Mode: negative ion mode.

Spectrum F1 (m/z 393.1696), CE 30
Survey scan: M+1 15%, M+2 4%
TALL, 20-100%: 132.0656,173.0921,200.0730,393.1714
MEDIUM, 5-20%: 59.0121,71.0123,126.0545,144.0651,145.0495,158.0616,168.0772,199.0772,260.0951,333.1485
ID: Neutral losses: C2H4O2 to 333.1485. Fragments with one fitting formula: 71.0123 C3H3O2-, 59.0121 C2H3O2-. Formula candidates: C16H29N2O7S- (score 0.23, explains 98%). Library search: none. Elutes at 103 s.

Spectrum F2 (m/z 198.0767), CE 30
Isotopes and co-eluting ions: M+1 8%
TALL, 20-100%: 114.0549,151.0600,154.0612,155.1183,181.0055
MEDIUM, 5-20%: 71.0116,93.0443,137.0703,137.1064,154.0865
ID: Formula candidates: C9H12NO4- (score 0.88, explains 52%). The first would be C9H13NO4 as [M-H]-. Under C9H12NO4-: assigned ions: 154.0865 C8H12NO2-, 114.0549 C5H8NO2-, 71.0116 C3H3O2-. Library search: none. Elutes at 109 s.

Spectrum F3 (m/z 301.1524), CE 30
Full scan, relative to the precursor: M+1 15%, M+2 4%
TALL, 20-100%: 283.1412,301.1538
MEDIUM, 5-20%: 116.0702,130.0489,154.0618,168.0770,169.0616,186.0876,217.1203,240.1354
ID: Neutral losses: H2O to 283.1412. Fragments with one fitting formula: 116.0702 C5H10NO2-. Formula candidates: C10H26N2O6P- (score 0.28, explains 100%); C12H21N4O5- (score 0.18, explains 100%). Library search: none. Elutes at 106 s.

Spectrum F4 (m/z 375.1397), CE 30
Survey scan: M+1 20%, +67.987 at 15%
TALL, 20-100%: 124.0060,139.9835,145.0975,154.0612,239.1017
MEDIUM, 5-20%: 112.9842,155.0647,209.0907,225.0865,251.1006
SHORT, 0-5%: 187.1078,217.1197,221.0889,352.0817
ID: Formula candidates: C16H27N2O4S2- (score 0.09, explains 90%). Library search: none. Elutes at 94 s.

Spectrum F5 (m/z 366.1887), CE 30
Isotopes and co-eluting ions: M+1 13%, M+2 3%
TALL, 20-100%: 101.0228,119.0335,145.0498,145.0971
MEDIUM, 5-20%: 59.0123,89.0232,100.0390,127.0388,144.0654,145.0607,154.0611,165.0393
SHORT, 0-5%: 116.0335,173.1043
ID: Fragments with one fitting formula: 89.0232 C3H5O3-, 59.0123 C2H3O2-. Formula: undetermined. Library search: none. Elutes at 101 s.

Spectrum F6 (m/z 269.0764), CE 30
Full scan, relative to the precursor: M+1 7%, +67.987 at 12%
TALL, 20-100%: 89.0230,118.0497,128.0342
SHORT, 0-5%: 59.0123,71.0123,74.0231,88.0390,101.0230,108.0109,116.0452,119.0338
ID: Formula candidates: C11H13N2O6- (score 0.89, explains 89%). The first would be C11H14N2O6 as [M-H]-. Under C11H13N2O6-: main product ions: 128.0342 C5H6NO3-, 118.0497 C4H8NO3-, 89.0230 C3H5O3-. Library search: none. Elutes at 90 s.

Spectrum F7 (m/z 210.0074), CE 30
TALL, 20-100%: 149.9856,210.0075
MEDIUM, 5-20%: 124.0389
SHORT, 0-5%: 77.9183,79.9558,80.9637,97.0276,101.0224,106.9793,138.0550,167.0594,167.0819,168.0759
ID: Ion formula probably C5H8NO6S-. This spectrum alone may not be enough to confirm it. (p = 0.79). Elutes at 124 s.
Fragment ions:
  80.9637: HO3S-
  97.0276: C5H5O2-
  101.0224: C4H5O3-
  106.9793: C2H3O3S-
  149.9856: C3H4NO4S- (loss of C2H4O2)
  210.0075: C5H8NO6S- precursor

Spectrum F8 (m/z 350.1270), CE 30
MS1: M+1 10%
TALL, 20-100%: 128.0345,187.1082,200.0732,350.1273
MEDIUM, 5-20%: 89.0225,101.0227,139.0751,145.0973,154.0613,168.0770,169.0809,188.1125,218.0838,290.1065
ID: Neutral losses: C2H4O2 to 290.1065. Fragments with one fitting formula: 89.0225 C3H5O3-. Formula: undetermined. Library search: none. Elutes at 103 s.

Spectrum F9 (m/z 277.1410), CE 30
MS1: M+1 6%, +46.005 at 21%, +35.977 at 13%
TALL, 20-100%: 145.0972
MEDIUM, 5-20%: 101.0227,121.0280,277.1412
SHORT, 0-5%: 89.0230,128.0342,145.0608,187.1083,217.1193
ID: Ion formula probably C16H21O4-. Some main peaks are unassigned, so the spectrum may be mixed. Elutes at 102 s.

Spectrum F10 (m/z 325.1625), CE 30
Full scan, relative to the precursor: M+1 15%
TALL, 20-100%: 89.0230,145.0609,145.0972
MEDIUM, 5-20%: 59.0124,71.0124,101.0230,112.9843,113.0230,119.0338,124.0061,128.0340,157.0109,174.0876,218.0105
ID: Neutral losses: C6H12O6 to 145.0972. Fragments with one fitting formula: 89.0230 C3H5O3-, 71.0124 C3H3O2-, 59.0124 C2H3O2-. Often a marker: 89.0230 (lactate); isomers are possible. Formula: undetermined. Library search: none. Elutes at 90 s.

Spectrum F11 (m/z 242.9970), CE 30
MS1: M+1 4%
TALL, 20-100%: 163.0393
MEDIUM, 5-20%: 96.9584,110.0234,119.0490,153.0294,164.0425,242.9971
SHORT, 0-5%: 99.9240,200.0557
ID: Neutral losses: SO3 to 163.0393. Formula candidates: C9H7O6S- (score 0.19, explains 49%). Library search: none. Elutes at 119 s.

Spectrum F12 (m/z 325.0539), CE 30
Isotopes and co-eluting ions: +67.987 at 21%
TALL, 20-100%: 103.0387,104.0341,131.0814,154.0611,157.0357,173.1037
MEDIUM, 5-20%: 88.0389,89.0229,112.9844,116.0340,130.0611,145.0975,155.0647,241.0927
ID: Fragments with one fitting formula: 116.0340 C4H6NO3-, 104.0341 C3H6NO3-, 103.0387 C4H7O3-, 89.0229 C3H5O3-, 88.0389 C3H6NO2-. Formula: undetermined. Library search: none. Elutes at 96 s.

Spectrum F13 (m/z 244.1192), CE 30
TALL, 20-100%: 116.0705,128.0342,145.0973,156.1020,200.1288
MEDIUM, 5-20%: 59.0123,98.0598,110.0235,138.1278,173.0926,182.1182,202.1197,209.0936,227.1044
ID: Neutral losses: CO2 to 200.1288, C6H10O4 to 98.0598. Fragments with one fitting formula: 138.1278 C9H16N-, 116.0705 C5H10NO2-, 59.0123 C2H3O2-. Formula: undetermined. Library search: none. Elutes at 108 s.

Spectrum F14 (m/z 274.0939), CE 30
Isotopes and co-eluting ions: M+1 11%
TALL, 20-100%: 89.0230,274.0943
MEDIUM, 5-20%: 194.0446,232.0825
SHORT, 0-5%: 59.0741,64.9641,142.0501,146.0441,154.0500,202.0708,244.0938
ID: Fragments with one fitting formula: 89.0230 C3H5O3-. Often a marker: 89.0230 (lactate); isomers are possible. Formula candidates: C11H16NO7- (score 0.25, explains 90%). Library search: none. Elutes at 108 s.

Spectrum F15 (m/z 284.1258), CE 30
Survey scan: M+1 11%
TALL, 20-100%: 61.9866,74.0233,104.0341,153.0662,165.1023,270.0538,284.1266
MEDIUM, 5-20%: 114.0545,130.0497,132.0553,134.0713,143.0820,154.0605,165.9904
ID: Fragments with one fitting formula: 104.0341 C3H6NO3-, 74.0233 C2H4NO2-. Often a marker: 74.0233 (glycinate); isomers are possible. Formula: undetermined. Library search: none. Elutes at 102 s.

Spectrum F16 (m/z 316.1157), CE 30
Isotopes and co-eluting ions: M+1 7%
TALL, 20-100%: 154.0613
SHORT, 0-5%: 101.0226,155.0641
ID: Neutral losses: C6H10O5 to 154.0613. Formula candidates: C10H23NO8P- (score 0.70, explains 71%). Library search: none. Elutes at 101 s.

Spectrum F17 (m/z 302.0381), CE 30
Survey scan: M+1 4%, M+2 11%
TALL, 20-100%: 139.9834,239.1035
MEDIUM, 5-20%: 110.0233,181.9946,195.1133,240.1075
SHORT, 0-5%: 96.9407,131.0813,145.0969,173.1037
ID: Neutral losses: C6H10O5 to 139.9834. Formula: undetermined. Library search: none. Elutes at 99 s.

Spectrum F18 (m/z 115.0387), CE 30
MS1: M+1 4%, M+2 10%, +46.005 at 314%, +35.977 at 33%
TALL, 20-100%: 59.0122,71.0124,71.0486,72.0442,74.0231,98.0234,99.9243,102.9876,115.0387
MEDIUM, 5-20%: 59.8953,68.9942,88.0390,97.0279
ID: Ion formula probably C5H7O3-. This spectrum alone may not be enough to confirm it. Elutes at 117 s.

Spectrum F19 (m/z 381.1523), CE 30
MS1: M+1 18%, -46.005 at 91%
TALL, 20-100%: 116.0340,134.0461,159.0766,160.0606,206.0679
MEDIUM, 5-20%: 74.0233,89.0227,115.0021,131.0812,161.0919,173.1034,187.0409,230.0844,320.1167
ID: Fragments with one fitting formula: 116.0340 C4H6NO3-, 115.0021 C4H3O4-, 89.0227 C3H5O3-, 74.0233 C2H4NO2-. Often a marker: 74.0233 (glycinate); isomers are possible. Formula: undetermined. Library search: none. Elutes at 99 s.

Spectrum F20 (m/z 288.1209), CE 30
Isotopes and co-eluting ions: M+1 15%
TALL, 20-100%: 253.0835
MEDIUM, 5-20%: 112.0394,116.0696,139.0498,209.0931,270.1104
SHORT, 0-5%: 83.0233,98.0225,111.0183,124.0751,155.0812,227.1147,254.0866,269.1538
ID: Ion formula C11H18N3O6-; adduct and structure open. Elutes at 106 s.

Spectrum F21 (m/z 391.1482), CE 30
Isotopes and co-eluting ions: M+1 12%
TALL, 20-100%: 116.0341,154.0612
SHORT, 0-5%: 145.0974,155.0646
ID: Fragments with one fitting formula: 116.0341 C4H6NO3-. Formula candidates: C19H23N2O7- (score 0.30, explains 100%). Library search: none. Elutes at 97 s.

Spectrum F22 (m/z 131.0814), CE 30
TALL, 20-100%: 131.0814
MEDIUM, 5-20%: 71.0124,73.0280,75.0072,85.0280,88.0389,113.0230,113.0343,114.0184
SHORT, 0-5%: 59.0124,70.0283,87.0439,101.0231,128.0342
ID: Likely formula C5H12N2O2 ([M-H]-, ion C5H11N2O2-). Class: Carboxylic acids and derivatives. (p = 0.94) The spectrum may be mixed. Elutes at 90 s.
Fragment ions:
  59.0124: C2H3O2- (loss of C3H8N2)
  70.0283: C3H4NO- (loss of C2H7NO)
  71.0124: C3H3O2- (loss of C2H8N2)
  73.0280: C3H5O2- (loss of C2H6N2)
  85.0280: C4H5O2- (loss of CH6N2)
  87.0439: C4H7O2- (loss of CH4N2)
  88.0389: C3H6NO2- (loss of C2H5N)
  131.0814: C5H11N2O2- precursor
Candidates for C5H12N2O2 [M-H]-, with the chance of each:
  2-(1-aminoethylamino)propanoic acid, CC(N)NC(C)C(=O)O (17%)
  none of these (83%)

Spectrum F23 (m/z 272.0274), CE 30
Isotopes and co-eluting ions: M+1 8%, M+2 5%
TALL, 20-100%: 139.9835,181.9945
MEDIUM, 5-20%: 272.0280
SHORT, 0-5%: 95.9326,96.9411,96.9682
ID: Reads as inorganic or metal-containing ion. (p = 0.80). Elutes at 101 s.

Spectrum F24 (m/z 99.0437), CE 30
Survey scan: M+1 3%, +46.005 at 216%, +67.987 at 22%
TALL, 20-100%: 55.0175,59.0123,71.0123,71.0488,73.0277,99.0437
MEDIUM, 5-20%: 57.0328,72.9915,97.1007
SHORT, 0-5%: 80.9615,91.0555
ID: Ion formula probably C5H7O2-. Another ion of the same compound would help confirm this. (p = 0.61). Elutes at 117 s.
Fragment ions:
  55.0175: C3H3O- (loss of C2H4O)
  57.0328: C3H5O- (loss of C2H2O)
  59.0123: C2H3O2- (loss of C3H4)
  71.0123: C3H3O2- (loss of C2H4)
  71.0488: C4H7O- (loss of CO)
  73.0277: C3H5O2- (loss of C2H2)
  99.0437: C5H7O2- precursor

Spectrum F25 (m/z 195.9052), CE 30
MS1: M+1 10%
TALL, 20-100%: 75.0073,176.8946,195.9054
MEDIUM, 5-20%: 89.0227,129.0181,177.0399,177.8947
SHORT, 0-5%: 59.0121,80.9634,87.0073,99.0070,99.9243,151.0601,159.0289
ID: Neutral losses: H2O to 177.8947. Formula: undetermined. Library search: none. Elutes at 119 s.

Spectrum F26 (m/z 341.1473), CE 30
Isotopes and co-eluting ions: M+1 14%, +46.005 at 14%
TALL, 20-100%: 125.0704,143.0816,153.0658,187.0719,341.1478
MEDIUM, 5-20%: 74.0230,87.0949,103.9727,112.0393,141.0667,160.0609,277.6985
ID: Fragments with one fitting formula: 74.0230 C2H4NO2-. Often a marker: 74.0230 (glycinate); isomers are possible. Formula candidates: C12H26N2O7P- (score 0.15, explains 90%). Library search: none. Elutes at 109 s.

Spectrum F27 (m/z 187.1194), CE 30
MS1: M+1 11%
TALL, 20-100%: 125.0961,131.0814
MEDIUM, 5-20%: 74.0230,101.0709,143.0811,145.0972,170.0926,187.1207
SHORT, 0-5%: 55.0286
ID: [M-H]- of C7H16N4O2, probably Targinine, CNC(=N)NCCCC(N)C(=O)O. Class: Carboxylic acids and derivatives. (p = 0.81). Elutes at 105 s.
Fragment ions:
  74.0230: C2H4NO2- glycinate
  101.0709: C4H9N2O- (loss of C3H6N2O)
  131.0814: C5H11N2O2- (piece *NCCCC(N)C(=O)O)
  143.0811: C6H11N2O2- (loss of CH4N2)
  145.0972: C6H13N2O2- (loss of CH2N2)
  170.0926: C7H12N3O2- (loss of NH3)
Candidates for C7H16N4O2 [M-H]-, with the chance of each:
  Targinine, CNC(=N)NCCCC(N)C(=O)O (81%)
  none of these (19%)

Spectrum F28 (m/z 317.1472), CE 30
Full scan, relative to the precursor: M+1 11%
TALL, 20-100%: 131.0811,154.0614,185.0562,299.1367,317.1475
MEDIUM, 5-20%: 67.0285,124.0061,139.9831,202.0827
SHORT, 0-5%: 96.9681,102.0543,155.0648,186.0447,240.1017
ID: Neutral losses: H2O to 299.1367. Formula candidates: C10H26N2O7P- (score 0.56, explains 94%). Under C10H26N2O7P-: assigned ions: 299.1367 C10H24N2O6P-, 202.0827 C5H17NO5P-, 154.0614 C4H13NO3P-, 131.0811 C5H11N2O2-, 102.0543 C4H8NO2-, 96.9681 H2O4P-, 67.0285 C3H3N2-. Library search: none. Elutes at 97 s.

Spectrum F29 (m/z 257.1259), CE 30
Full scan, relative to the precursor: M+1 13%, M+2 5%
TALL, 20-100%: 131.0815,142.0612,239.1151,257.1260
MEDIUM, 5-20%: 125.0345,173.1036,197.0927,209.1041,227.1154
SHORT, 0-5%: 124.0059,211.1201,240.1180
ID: Neutral losses: H2O to 239.1151. Formula candidates: C7H21N4O4S- (score 0.27, explains 93%); C8H22N2O5P- (score 0.17, explains 90%); C10H17N4O4- (score 0.13, explains 85%). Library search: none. Elutes at 106 s.

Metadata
Organism or sample type: Mus musculus
MS platform: Thermo Q Exactive Orbitrap
Preparation in this study: 20 mg kidney homogenized in cold methanol with 2-chlorophenylalanine, filtered; HSS T3 reversed-phase UPLC, Q Exactive Orbitrap, positive and negative modes.
Treatment: sham surgery
Material: kidney
Method: negative mode
Strain: C57BL/6
Time: day 21 after surgery
Title: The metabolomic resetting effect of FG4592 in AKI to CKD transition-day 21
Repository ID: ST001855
